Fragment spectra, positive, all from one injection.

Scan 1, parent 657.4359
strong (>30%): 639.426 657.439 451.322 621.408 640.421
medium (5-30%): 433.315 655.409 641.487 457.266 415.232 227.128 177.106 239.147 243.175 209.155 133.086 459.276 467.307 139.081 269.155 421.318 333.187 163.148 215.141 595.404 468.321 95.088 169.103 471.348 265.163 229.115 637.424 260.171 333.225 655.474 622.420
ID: Precursor loses H2O to 639.426. Small ions: 163.148 C12H19+. Elutes at 6.6 min.

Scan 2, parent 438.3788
strong (>30%): 421.355 [C23H49O6+ (loss of NH3)] 422.352
medium (5-30%): 377.335 239.147 [C10H23O6+] 279.228 327.235 436.312 141.051 395.308 409.317 169.113 436.291 99.078 240.151 338.187 272.045 325.205 122.105 423.359 193.161 419.313 309.139 89.058 119.087 192.182 237.908 151.114 175.152 235.173 315.278 205.153 313.265 345.278 181.162 133.086 351.215
ID: Ion formula probably C23H52NO6+. This ion alone may not settle the call. Elutes at 6.7 min.

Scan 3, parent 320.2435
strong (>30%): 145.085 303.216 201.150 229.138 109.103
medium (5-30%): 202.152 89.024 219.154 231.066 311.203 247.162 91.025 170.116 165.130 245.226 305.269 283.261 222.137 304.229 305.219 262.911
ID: Ion formula C16H34NO5+; adduct and structure open. This scan alone may not settle the call. Some main peaks are unassigned, so the spectrum may be mixed. Elutes at 6.8 min.

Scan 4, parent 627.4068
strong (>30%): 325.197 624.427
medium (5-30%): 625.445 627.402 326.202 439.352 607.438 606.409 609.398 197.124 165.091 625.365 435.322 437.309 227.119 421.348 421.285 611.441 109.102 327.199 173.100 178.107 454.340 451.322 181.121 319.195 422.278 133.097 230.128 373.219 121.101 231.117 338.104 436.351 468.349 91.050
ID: Ion formula C32H60NaO10+; adduct and structure open. This ion alone may not settle the call. Elutes at 6.8 min.

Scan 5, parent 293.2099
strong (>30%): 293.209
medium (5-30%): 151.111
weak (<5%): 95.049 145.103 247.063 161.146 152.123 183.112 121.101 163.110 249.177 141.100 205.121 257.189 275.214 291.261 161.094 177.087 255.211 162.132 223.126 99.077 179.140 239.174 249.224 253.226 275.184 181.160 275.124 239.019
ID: Ion formula probably C18H29O3+. Elutes at 6.8 min.

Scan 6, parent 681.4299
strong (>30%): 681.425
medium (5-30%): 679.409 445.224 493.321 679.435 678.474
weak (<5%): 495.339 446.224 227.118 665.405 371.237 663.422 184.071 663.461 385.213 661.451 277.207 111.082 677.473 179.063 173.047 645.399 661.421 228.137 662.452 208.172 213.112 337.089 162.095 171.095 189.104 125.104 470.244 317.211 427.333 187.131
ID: Precursor loses H2O to 663.422, HF to 661.421. Elutes at 6.8 min.

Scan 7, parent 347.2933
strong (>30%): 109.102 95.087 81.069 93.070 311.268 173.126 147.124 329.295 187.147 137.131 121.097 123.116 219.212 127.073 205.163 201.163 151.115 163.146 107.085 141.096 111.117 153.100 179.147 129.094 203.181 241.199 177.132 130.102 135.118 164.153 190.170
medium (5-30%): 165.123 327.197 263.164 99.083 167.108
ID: Small ions: 167.108 C10H15O2+, 147.124 C5H15N4O+, 123.116 C9H15+, 111.117 C8H15+, 109.102 C8H13+, 93.070 C7H9+. Elutes at 6.8 min.

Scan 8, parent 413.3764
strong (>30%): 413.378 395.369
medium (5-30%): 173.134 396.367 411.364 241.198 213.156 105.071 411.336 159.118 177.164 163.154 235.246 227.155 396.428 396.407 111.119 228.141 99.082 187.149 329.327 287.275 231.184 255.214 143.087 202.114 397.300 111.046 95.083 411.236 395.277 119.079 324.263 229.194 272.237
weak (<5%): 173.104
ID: Ion formula C29H49O+; adduct and structure open. Elutes at 6.9 min.

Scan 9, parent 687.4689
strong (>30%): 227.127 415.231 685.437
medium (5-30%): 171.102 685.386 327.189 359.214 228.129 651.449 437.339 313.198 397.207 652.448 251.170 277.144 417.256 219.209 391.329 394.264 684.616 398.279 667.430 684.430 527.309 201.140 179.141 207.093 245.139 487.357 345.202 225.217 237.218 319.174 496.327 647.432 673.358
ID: Precursor loses 2 H2O to 651.449. Elutes at 7.0 min.

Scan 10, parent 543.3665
strong (>30%): 483.344 [C31H47O4+ (loss of C2H4O2)] 487.296 465.333 [C31H45O3+ (loss of C2H6O3)] 199.147 [C15H19+] 201.162 375.168 543.365 [C33H51O6+ precursor] 484.354 95.085 [C7H11+] 345.238 187.146 [C14H19+] 466.341
medium (5-30%): 423.326 [C29H43O2+] 151.113 373.228 541.347 257.155 425.305 [C28H41O3+] 200.150 161.132 [C12H17+] 191.182 219.177 173.133 [C13H17+] 541.435 215.143 [C15H19O+] 124.122 287.201 [C19H27O2+] 467.350 [C31H47O3+ (loss of C2H4O3)] 315.233 [C21H31O2+] 319.106 161.097 [C11H13O+] 232.141 406.316 447.328 [C31H43O2+ (loss of C2H8O4)] 505.318 263.041
ID: Ion formula probably C33H51O6+. Elutes at 7.0 min.

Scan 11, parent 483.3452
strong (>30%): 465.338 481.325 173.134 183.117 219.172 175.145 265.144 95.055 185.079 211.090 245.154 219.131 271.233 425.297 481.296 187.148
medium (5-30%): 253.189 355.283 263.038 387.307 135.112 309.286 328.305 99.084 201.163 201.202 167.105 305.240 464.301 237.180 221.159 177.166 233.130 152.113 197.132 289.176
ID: Ion formula probably C31H47O4+. Some main peaks are unassigned, so the spectrum may be mixed. Elutes at 7.0 min.

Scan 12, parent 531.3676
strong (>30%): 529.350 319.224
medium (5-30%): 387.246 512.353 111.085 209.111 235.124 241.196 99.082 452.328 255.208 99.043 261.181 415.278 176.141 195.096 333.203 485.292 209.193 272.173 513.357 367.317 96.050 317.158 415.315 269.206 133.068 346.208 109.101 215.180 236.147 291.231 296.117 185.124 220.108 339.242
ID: Precursor loses H2O to 513.357. Small ions: 109.101 C8H13+, 99.082 C6H11O+. Elutes at 7.1 min.

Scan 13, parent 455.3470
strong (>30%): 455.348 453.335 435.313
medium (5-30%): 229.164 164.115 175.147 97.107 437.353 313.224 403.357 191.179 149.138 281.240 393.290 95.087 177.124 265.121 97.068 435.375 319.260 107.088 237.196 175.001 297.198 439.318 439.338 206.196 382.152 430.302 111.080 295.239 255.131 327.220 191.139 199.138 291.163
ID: Ion formula probably C30H47O3+. This scan alone may not settle the call. Some main peaks are unassigned, so the spectrum may be mixed. Elutes at 7.1 min.

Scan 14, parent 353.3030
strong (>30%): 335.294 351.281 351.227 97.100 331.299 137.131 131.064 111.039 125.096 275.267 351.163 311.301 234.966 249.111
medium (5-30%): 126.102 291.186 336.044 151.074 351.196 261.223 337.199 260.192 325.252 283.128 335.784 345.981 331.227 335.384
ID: Precursor loses H2O to 335.294. Small ions: 97.100 C7H13+. Elutes at 7.1 min.

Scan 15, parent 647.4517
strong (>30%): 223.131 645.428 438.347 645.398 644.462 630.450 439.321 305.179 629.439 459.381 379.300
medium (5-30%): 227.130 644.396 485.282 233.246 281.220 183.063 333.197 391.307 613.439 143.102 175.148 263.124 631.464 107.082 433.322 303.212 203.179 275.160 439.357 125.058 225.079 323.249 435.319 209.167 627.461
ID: Precursor loses H2O to 629.439. Elutes at 7.2 min.

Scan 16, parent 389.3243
strong (>30%): 97.066 [C6H9O+]
medium (5-30%): 115.074 [C6H11O2+] 371.318 353.297 239.232 98.067 117.079 257.256 135.119 354.301 387.270 106.076 165.118 283.202 156.980 175.149 [C13H19+] 195.123 [C8H19O5+] 277.232 387.227 370.320 329.248 293.281 [C20H37O+ (loss of C2H8O4)] 279.073 302.042 278.014 354.333 387.319 251.151 259.040 226.043 372.313
weak (<5%): 387.396 297.218 229.195 387.681 371.279
ID: Ion formula probably C22H45O5+. This ion alone may not settle the call. Elutes at 7.2 min.

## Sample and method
MS platform: maXis
Sample: run type: blank
Project: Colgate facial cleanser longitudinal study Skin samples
